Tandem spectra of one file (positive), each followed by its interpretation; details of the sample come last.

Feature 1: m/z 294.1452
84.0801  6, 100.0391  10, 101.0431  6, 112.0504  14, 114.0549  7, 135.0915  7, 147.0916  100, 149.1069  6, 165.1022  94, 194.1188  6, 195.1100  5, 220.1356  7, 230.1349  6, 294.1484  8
Ion formula probably C14H20N3O4+. Eluted at 2.6 min.
Annotated peaks: m/z 165.1022 C9H13N2O+ (C5H7NO3 lost); m/z 149.1069 C9H13N2+ (C5H7NO4 lost); m/z 147.0916 C9H11N2+ (C5H9NO4 lost); m/z 135.0915 C8H11N2+ (C6H9NO4 lost); m/z 114.0549 C5H8NO2+ (C9H12N2O2 lost); m/z 112.0504 C4H6N3O+ (C10H14O3 lost); m/z 100.0391 C4H6NO2+ (C10H14N2O2 lost); m/z 84.0801 C5H10N+

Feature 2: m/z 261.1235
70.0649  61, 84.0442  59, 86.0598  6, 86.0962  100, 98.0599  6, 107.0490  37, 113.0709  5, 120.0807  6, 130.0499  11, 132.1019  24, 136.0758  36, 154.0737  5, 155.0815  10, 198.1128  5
Likely cyclo(tyrosyl-prolyl), O=C1NC(Cc2ccc(O)cc2)C(=O)N2CCCC12 or a close isomer (C14H16N2O3, [M+H]+). Class: Carboxylic acids and derivatives. Eluted at 2.6 min.
Annotated peaks: m/z 155.0815 C7H11N2O2+ (C7H6O lost); m/z 136.0758 C8H10NO+ (C6H7NO2 lost); m/z 130.0499 C5H8NO3+ (C9H9N lost); m/z 120.0807 C8H10N+ (C6H7NO3 lost); m/z 113.0709 C5H9N2O+ (C9H8O2 lost); m/z 107.0490 C7H7O+ (C7H10N2O2 lost); m/z 98.0599 C5H8NO+ (C9H9NO2 lost); m/z 86.0962 C5H12N+ (C9H5NO3 lost); m/z 86.0598 C4H8NO+ (C10H9NO2 lost); m/z 84.0442 C4H6NO+ (C10H11NO2 lost); m/z 70.0649 C4H8N+ (C10H9NO3 lost)
Possible structures for C14H16N2O3 [M+H]+ (probability): cyclo(tyrosyl-prolyl), O=C1NC(Cc2ccc(O)cc2)C(=O)N2CCCC12: 0.85; O=C1NC2CCCN(C2=O)C1Cc1ccc(O)cc1: 0.05; not listed: 0.10

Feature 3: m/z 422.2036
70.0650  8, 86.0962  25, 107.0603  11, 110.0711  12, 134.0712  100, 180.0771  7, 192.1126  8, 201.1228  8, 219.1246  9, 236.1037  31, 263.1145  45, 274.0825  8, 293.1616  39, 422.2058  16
Ion formula probably C19H28N5O6+. This ion alone may not settle the call. Eluted at 2.6 min.
Annotated peaks: m/z 422.2058 C19H28N5O6+ (precursor); m/z 274.0825 C13H12N3O4+ (C6H16N2O2 lost); m/z 263.1145 C12H15N4O3+ (C7H13NO3 lost); m/z 219.1246 C11H15N4O+; m/z 201.1228 C9H17N2O3+; m/z 192.1126 C10H14N3O+; m/z 180.0771 C8H10N3O2+; m/z 134.0712 C7H8N3+; m/z 110.0711 C5H8N3+; m/z 107.0603 C6H7N2+; m/z 86.0962 C5H12N+; m/z 70.0650 C4H8N+

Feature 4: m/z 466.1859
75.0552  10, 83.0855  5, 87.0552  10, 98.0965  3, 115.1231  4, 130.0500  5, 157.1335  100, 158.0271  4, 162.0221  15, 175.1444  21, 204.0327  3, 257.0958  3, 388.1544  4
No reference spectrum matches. Candidate ion formulas, none certain: C18H32N3O9S+ (score 0.52, explains 100%). Top candidate: [M+H]+ of C18H31N3O9S. If C18H32N3O9S+: peaks explained: 175.1444 C8H19N2O2+, 162.0221 C5H8NO3S+, 158.0271 C6H8NO2S+, 157.1335 C8H17N2O+, 130.0500 C5H8NO3+, 87.0552 C3H7N2O+, 83.0855 C6H11+, 75.0552 C2H7N2O+. Eluted at 2.7 min.

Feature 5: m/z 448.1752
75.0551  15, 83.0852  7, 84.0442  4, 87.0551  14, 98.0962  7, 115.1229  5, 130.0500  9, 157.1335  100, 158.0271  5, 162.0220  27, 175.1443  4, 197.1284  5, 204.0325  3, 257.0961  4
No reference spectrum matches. Candidate ion formulas, none certain: C18H30N3O8S+ (score 0.46, explains 94%). Low-mass fragments fit 157.1335 C8H17N2O+, 130.0500 C5H8NO3+, 98.0962 C6H12N+, 87.0551 C3H7N2O+, 83.0852 C6H11+, 75.0551 C2H7N2O+. Eluted at 2.7 min.

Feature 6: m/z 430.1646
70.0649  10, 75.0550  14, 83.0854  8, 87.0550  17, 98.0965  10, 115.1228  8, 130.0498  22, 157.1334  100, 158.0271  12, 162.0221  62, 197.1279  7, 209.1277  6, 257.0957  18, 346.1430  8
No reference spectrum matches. Candidate ion formulas, none certain: C18H28N3O7S+ (score 0.44, explains 94%). Low-mass fragments fit 157.1334 C8H17N2O+, 130.0498 C5H8NO3+, 115.1228 C6H15N2+, 98.0965 C6H12N+, 87.0550 C3H7N2O+, 83.0854 C6H11+, 75.0550 C2H7N2O+, 70.0649 C4H8N+. Eluted at 2.7 min.

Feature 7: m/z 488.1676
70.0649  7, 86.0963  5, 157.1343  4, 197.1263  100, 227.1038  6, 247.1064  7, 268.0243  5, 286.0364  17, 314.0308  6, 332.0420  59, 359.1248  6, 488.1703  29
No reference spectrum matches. No confident formula. Low-mass fragments fit 86.0963 C5H12N+, 70.0649 C4H8N+. Eluted at 2.7 min.

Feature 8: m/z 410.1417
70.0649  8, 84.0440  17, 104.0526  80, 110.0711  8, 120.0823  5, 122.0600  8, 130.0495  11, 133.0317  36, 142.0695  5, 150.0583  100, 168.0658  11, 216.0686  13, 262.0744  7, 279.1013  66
[M+H]+ of C15H27N3O6S2; a weak lead is Glu-Met-Met, CSCCC(NC(=O)C(CCSC)NC(=O)C(N)CCC(=O)O)C(=O)O or something close to it. Eluted at 2.7 min.
Annotated peaks: m/z 279.1013 C10H19N2O5S+ (C5H9NOS lost); m/z 262.0744 C10H16NO5S+ (C5H12N2OS lost); m/z 216.0686 C9H14NO3S+ (C6H14N2O3S lost); m/z 168.0658 C8H10NO3+; m/z 150.0583 C5H12NO2S+; m/z 133.0317 C5H9O2S+; m/z 130.0495 C5H8NO3+; m/z 122.0600 C7H8NO+; m/z 110.0711 C5H8N3+; m/z 104.0526 C4H10NS+; m/z 84.0440 C4H6NO+; m/z 70.0649 C4H8N+

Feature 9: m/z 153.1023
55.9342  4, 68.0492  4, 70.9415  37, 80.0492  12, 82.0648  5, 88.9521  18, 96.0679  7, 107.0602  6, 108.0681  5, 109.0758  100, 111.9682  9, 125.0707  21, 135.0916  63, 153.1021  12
Likely formula C8H12N2O ([M+H]+, ion C8H13N2O+). Class: Diazines. Eluted at 2.7 min.
Annotated peaks: m/z 153.1021 C8H13N2O+ (precursor); m/z 135.0916 C8H11N2+ (H2O lost); m/z 125.0707 C6H9N2O+ (C2H4 lost); m/z 109.0758 C6H9N2+ (C2H4O lost); m/z 107.0602 C6H7N2+ (C2H6O lost); m/z 82.0648 C5H8N+ (C3H5NO lost); m/z 80.0492 C5H6N+ (C3H7NO lost)

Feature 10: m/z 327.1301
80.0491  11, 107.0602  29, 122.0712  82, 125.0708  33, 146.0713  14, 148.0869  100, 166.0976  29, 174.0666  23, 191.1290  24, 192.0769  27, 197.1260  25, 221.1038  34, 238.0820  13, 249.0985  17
Ion formula probably C13H19N4O6+. Eluted at 2.7 min.
Annotated peaks: m/z 249.0985 C11H13N4O3+ (C2H6O3 lost); m/z 238.0820 C10H12N3O4+ (C3H7NO2 lost); m/z 221.1038 C10H13N4O2+ (C3H6O4 lost); m/z 192.0769 C9H10N3O2+ (C4H9NO4 lost); m/z 191.1290 C10H15N4+ (C3H4O6 lost); m/z 174.0666 C9H8N3O+ (C4H11NO5 lost); m/z 166.0976 C8H12N3O+ (C5H7NO5 lost); m/z 148.0869 C8H10N3+ (C5H9NO6 lost); m/z 146.0713 C8H8N3+ (C5H11NO6 lost); m/z 125.0708 C6H9N2O+; m/z 122.0712 C6H8N3+; m/z 107.0602 C6H7N2+; m/z 80.0491 C5H6N+

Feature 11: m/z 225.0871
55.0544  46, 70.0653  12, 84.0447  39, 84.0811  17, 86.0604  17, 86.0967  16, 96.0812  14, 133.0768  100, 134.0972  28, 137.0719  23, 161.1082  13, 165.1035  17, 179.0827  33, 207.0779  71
Likely formula C10H12N2O4 ([M+H]+, ion C10H13N2O4+). A better scan would help confirm this. Eluted at 2.7 min.
Annotated peaks: m/z 134.0972 C9H12N+ (CHNO4 lost); m/z 133.0768 C8H9N2+ (C2H4O4 lost); m/z 96.0812 C6H10N+ (C4H3NO4 lost); m/z 86.0604 C4H8NO+ (C6H5NO3 lost); m/z 84.0811 C5H10N+ (C5H3NO4 lost); m/z 84.0447 C4H6NO+ (C6H7NO3 lost); m/z 70.0653 C4H8N+ (C6H5NO4 lost); m/z 55.0544 C4H7+ (C6H6N2O4 lost)
Possible structures for C10H12N2O4 [M+H]+ (probability): 3-[5-(2-carboxyethyl)pyrazin-2-yl]propanoic acid, O=C(O)CCc1cnc(CCC(=O)O)cn1: 0.25; not listed: 0.75

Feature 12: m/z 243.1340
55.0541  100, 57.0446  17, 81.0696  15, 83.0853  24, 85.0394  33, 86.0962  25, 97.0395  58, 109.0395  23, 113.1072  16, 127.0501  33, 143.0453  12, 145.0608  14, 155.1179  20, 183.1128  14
Likely formula C11H18N2O4 ([M+H]+, ion C11H19N2O4+). Eluted at 2.7 min.
Annotated peaks: m/z 183.1128 C9H15N2O2+ (C2H4O2 lost); m/z 155.1179 C8H15N2O+ (C3H4O3 lost); m/z 145.0608 C5H9N2O3+ (C6H10O lost); m/z 143.0453 C5H7N2O3+ (C6H12O lost); m/z 127.0501 C5H7N2O2+ (C6H12O2 lost); m/z 113.1072 C6H13N2+ (C5H6O4 lost); m/z 109.0395 C5H5N2O+ (C6H14O3 lost); m/z 97.0395 C4H5N2O+ (C7H14O3 lost); m/z 86.0962 C5H12N+ (C6H7NO4 lost); m/z 85.0394 C3H5N2O+ (C8H14O3 lost); m/z 83.0853 C6H11+ (C5H8N2O4 lost); m/z 81.0696 C6H9+ (C5H10N2O4 lost); m/z 57.0446 C2H5N2+ (C9H14O4 lost); m/z 55.0541 C4H7+ (C7H12N2O4 lost)

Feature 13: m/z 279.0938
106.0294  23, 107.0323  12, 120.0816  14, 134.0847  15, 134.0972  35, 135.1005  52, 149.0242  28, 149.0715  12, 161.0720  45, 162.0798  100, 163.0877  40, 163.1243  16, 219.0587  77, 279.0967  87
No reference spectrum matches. No confident formula. Eluted at 2.7 min.

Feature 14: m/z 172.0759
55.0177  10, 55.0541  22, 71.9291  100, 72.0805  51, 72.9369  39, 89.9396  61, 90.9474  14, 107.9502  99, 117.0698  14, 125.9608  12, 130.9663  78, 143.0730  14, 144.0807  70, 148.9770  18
Composition C11H10NO+; not identified further. A better scan would help confirm this. Some main peaks are unassigned, so the spectrum may be mixed. Eluted at 2.7 min.

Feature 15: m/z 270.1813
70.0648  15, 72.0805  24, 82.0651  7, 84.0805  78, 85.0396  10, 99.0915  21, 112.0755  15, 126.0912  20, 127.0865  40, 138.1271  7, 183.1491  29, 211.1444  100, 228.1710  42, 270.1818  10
Likely formula C13H23N3O3 ([M+H]+, ion C13H24N3O3+). Eluted at 2.8 min.
Annotated peaks: m/z 270.1818 C13H24N3O3+ (precursor); m/z 228.1710 C11H22N3O2+ (C2H2O lost); m/z 211.1444 C11H19N2O2+ (C2H5NO lost); m/z 183.1491 C10H19N2O+ (C3H5NO2 lost); m/z 138.1271 C9H16N+ (C4H8N2O3 lost); m/z 127.0865 C6H11N2O+ (C7H13NO2 lost); m/z 126.0912 C7H12NO+ (C6H12N2O2 lost); m/z 112.0755 C6H10NO+ (C7H14N2O2 lost); m/z 99.0915 C5H11N2+ (C8H13NO3 lost); m/z 85.0396 C3H5N2O+ (C10H19NO2 lost); m/z 84.0805 C5H10N+ (C8H14N2O3 lost); m/z 82.0651 C5H8N+ (C8H16N2O3 lost); m/z 72.0805 C4H10N+ (C9H14N2O3 lost); m/z 70.0648 C4H8N+
Possible structures for C13H23N3O3 [M+H]+ (probability): CC(=O)NCCCC1NC(=O)C(CC(C)C)NC1=O (in silico): 0.05; CC(=O)NCCCCC1NC(=O)C(C(C)C)NC1=O (in silico): 0.05; not listed: 0.90

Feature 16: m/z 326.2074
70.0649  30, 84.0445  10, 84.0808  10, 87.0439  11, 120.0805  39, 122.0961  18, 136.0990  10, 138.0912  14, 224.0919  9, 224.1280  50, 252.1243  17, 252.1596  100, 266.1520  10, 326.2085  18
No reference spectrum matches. Candidate ion formulas, none certain: C16H28N3O4+ (score 0.65, explains 85%). Top candidate: [M+H]+ of C16H27N3O4. If C16H28N3O4+: peaks explained: 252.1596 C14H22NO3+, 224.1280 C12H18NO3+, 224.0919 C11H14NO4+, 138.0912 C8H12NO+, 122.0961 C8H12N+, 120.0805 C8H10N+, 87.0439 C4H7O2+, 84.0808 C5H10N+, 84.0445 C4H6NO+, 70.0649 C4H8N+. Eluted at 2.8 min.

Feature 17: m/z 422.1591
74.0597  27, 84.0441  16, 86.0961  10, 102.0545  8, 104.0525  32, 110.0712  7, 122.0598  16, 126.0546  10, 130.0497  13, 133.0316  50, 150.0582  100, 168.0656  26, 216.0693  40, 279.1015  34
Likely formula C16H27N3O8S ([M+H]+, ion C16H28N3O8S+). Class: Carboxylic acids and derivatives. Eluted at 2.8 min.
Annotated peaks: m/z 279.1015 C10H19N2O5S+ (C6H9NO3 lost); m/z 216.0693 C9H14NO3S+; m/z 168.0656 C8H10NO3+; m/z 150.0582 C5H12NO2S+; m/z 133.0316 C5H9O2S+; m/z 130.0497 C5H8NO3+; m/z 126.0546 C6H8NO2+; m/z 122.0598 C7H8NO+; m/z 110.0712 C5H8N3+; m/z 104.0525 C4H10NS+; m/z 102.0545 C4H8NO2+; m/z 86.0961 C5H12N+; m/z 84.0441 C4H6NO+; m/z 74.0597 C3H8NO+

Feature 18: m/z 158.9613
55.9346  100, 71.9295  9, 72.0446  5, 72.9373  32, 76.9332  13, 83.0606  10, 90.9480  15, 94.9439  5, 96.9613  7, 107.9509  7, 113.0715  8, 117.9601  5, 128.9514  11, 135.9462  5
Likely inorganic or metal-containing ion. Eluted at 2.8 min.

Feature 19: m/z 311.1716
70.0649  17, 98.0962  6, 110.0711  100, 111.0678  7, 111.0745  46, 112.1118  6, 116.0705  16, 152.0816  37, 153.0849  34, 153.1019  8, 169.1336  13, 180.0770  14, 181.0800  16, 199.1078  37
Likely formula C14H22N4O4 ([M+H]+, ion C14H23N4O4+). Class: Carboxylic acids and derivatives. Eluted at 2.9 min.
Annotated peaks: m/z 199.1078 C9H15N2O3+ (C5H8N2O lost); m/z 180.0770 C8H10N3O2+ (C6H13NO2 lost); m/z 169.1336 C9H17N2O+ (C5H6N2O3 lost); m/z 153.1019 C8H13N2O+ (C6H10N2O3 lost); m/z 152.0816 C7H10N3O+ (C7H13NO3 lost); m/z 116.0705 C5H10NO2+ (C9H13N3O2 lost); m/z 112.1118 C7H14N+ (C7H9N3O4 lost); m/z 110.0711 C5H8N3+; m/z 98.0962 C6H12N+; m/z 70.0649 C4H8N+

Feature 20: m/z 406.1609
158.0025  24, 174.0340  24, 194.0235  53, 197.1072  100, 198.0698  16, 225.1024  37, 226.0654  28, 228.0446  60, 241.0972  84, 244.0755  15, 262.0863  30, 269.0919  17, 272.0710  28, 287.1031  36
Ion formula probably C19H24N3O7+. This ion alone may not settle the call. Eluted at 2.9 min.
Annotated peaks: m/z 287.1031 C15H15N2O4+ (C4H9NO3 lost); m/z 272.0710 C18H10NO2+ (CH14N2O5 lost); m/z 269.0919 C15H13N2O3+ (C4H11NO4 lost); m/z 262.0863 C17H12NO2+ (C2H12N2O5 lost); m/z 244.0755 C17H10NO+ (C2H14N2O6 lost); m/z 241.0972 C14H13N2O2+ (C5H11NO5 lost); m/z 225.1024 C14H13N2O+ (C5H11NO6 lost); m/z 197.1072 C13H13N2+

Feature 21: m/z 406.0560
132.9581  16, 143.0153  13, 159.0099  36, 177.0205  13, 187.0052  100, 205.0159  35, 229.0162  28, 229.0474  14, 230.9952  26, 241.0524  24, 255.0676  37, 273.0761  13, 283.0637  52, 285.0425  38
Ion formula probably C19H14F2NO5S+. Eluted at 2.9 min.
Annotated peaks: m/z 273.0761 C15H13O5+ (C4HF2NS lost); m/z 229.0474 C14H10FS+ (C5H4FNO5 lost); m/z 229.0162 C9H9O5S+ (C10H5F2N lost); m/z 205.0159 C7H9O5S+; m/z 187.0052 C7H7O4S+; m/z 132.9581 C3HO4S+

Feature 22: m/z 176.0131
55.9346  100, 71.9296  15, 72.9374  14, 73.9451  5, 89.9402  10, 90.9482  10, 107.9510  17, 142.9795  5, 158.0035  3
Likely inorganic or metal-containing ion. Eluted at 2.9 min.

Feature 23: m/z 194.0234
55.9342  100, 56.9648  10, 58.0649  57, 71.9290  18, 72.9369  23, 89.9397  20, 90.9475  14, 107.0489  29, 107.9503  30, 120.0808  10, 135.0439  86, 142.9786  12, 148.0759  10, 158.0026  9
Likely iron adduct ion: FeC5H14O4+. Eluted at 2.9 min.

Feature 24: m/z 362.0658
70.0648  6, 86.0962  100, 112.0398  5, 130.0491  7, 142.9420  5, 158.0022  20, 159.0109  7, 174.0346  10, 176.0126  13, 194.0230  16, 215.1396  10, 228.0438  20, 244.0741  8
Likely iron adduct ion: FeC13H22O8+. A better scan would help confirm this. Eluted at 2.9 min.

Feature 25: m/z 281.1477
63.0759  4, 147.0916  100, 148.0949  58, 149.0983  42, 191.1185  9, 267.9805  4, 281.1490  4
Composition C12H22N2NaO4+; not identified further. A better scan would help confirm this. Some main peaks are unassigned, so the spectrum may be mixed. Eluted at 2.9 min.

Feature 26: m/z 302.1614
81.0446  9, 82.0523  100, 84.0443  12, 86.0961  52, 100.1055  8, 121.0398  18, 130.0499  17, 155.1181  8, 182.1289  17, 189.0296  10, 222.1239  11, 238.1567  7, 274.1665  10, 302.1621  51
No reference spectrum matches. Candidate ion formulas, none certain: C15H20N5O2+ (score 0.18, explains 61%). Low-mass fragments fit 155.1181 C8H15N2O+, 130.0499 C5H8NO3+, 86.0961 C5H12N+, 84.0443 C4H6NO+, 81.0446 C4H5N2+. Eluted at 2.9 min.

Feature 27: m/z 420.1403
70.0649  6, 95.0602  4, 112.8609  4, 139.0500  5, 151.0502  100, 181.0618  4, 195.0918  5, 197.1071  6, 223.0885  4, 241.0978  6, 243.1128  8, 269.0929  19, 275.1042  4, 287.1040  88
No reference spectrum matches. No confident formula. Low-mass fragments fit 139.0500 C6H7N2O2+, 70.0649 C4H8N+. Eluted at 2.9 min.

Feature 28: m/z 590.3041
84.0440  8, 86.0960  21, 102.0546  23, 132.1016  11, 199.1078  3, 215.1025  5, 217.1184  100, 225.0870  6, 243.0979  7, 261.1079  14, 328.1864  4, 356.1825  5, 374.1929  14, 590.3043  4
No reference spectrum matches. No confident formula. Low-mass fragments fit 132.1016 C6H14NO2+, 102.0546 C4H8NO2+, 86.0960 C5H12N+, 84.0440 C4H6NO+. Eluted at 3.0 min.

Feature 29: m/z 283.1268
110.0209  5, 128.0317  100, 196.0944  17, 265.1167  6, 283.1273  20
[M+Na]+ of C11H20N2O5; a weak lead is Leu-Glu, CC(C)CC(N)C(=O)NC(CCC(=O)O)C(=O)O or something close to it. This ion alone may not settle the call. Eluted at 3.0 min.
Annotated peaks: m/z 283.1273 C11H20N2NaO5+ (precursor); m/z 196.0944 C8H15NNaO3+ (C3H5NO2 lost); m/z 128.0317 C3H7NNaO3+ (C8H13NO2 lost); m/z 110.0209 C3H5NNaO2+ (C8H15NO3 lost)

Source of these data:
Sample origin: Amycolatopsis japonicum
Instrument: Orbitrap ID-X
Preparation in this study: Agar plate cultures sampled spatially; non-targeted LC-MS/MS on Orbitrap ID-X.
Sample: setting: agar plate
Project: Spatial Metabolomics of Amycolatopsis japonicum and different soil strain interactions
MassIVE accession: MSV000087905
